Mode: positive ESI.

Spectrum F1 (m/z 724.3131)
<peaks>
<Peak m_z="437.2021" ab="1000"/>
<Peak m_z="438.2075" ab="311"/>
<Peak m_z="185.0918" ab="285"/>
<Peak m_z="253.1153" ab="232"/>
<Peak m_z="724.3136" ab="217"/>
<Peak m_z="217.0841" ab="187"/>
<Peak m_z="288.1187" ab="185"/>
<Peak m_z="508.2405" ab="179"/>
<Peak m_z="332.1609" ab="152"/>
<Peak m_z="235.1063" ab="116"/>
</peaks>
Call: Likely formula C31H45N7O13 ([M+H]+, ion C31H46N7O13+). Likely class: Polypeptides. This scan alone may not settle the call. RT 2.8 min.
Ranked candidates for C31H45N7O13 [M+H]+: 0.13 CC(NC(=O)C(CCC(=O)O)NC(=O)C(N)CO)C(=O)N1CCCC1C(=O)NC(CO)C(=O)NC(Cc1ccccc1)C(=O)NC(CO)C(=O)O (in silico) | 0.03 CC(NC(=O)C(CO)NC(=O)C(N)CCC(=O)O)C(=O)N1CCCC1C(=O)NC(CO)C(=O)NC(Cc1ccccc1)C(=O)NC(CO)C(=O)O (in silico) | 0.84 other

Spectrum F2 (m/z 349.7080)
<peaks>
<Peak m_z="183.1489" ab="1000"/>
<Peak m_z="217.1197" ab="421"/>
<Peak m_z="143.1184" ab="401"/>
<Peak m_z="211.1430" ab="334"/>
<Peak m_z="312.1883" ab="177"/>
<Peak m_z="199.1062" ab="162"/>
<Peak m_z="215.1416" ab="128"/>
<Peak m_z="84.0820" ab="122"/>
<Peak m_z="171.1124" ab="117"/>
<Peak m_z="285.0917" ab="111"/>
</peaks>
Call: Low-mass fragments fit 84.0820 C5H10N+. RT 2.8 min.

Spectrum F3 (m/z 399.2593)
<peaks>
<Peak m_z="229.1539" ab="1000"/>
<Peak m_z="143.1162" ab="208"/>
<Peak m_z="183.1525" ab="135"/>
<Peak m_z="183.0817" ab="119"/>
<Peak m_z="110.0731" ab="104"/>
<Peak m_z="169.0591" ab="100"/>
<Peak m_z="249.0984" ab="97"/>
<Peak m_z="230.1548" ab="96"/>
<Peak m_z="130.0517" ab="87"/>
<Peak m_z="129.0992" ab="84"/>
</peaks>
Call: Assigned ions: 229.1539 C11H21N2O3+, 143.1162 C7H15N2O+. Best ion formula, uncertain: C19H35N4O5+. RT 2.9 min.
Ranked candidates for C19H34N4O5 [M+H]+: 0.30 CCC(C)C(NC(=O)C1CCCN1C(=O)C(NC(=O)C(C)N)C(C)C)C(=O)O | 0.70 other

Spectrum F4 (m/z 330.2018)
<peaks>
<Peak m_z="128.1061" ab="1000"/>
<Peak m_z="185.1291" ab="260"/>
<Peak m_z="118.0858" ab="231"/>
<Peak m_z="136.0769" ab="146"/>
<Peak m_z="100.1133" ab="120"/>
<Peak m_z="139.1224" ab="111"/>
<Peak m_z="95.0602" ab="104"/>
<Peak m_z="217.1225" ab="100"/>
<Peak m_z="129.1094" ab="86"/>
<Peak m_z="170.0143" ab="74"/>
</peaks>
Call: Likely formula C15H27N3O5 ([M+H]+, ion C15H28N3O5+). This scan alone may not settle the call. RT 2.9 min.

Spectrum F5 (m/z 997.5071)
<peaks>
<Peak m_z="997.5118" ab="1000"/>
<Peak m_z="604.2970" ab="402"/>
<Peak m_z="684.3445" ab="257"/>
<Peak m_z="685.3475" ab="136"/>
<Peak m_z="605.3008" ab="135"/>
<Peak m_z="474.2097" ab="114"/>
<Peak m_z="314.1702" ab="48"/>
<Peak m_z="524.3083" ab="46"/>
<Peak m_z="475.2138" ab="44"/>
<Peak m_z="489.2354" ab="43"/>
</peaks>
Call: Best ion formula, uncertain: C46H69N12O13+. RT 2.9 min.

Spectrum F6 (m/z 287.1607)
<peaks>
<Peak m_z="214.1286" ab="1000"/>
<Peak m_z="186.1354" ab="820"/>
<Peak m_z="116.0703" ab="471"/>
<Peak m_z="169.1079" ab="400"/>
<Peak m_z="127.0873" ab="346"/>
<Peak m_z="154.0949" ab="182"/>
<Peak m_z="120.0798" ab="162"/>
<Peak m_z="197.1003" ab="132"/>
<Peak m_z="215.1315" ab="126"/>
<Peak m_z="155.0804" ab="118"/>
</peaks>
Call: Low-mass fragments fit 116.0703 C5H10NO2+. RT 2.9 min.

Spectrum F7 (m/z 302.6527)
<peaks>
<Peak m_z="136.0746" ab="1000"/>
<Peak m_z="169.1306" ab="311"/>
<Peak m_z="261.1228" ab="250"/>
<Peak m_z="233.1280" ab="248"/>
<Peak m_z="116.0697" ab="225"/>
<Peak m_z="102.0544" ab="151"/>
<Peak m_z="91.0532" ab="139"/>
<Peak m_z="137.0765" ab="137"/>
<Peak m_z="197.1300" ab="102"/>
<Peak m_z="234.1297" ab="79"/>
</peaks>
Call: Low-mass fragments fit 102.0544 C4H8NO2+. RT 2.9 min.

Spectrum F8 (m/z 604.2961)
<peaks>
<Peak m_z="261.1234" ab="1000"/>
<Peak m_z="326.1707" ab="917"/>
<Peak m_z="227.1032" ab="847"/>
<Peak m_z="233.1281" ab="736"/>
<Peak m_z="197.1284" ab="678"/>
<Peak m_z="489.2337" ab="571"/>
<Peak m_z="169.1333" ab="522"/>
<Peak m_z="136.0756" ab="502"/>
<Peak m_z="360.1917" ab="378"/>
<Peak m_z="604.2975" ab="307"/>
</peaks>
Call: Fragment formulas: 261.1234 C14H17N2O3+, 227.1032 C10H15N2O4+. [M+H]+ of C29H41N5O9; probably beta-casochemotide-1, CC(C)C(NC(=O)C1CCCN1C(=O)C(N)Cc1ccc(O)cc1)C(=O)NC(CCC(=O)O)C(=O)N1CCCC1C(=O)O or a near isomer. Likely class: Polypeptides. RT 2.9 min.
Ranked candidates for C29H41N5O9 [M+H]+: 0.74 beta-casochemotide-1, CC(C)C(NC(=O)C1CCCN1C(=O)C(N)Cc1ccc(O)cc1)C(=O)NC(CCC(=O)O)C(=O)N1CCCC1C(=O)O | 0.26 other

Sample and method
Mass spectrometer: maXis
Title: Bile Acid Bioreactor Samples
Keywords: Bile Acids
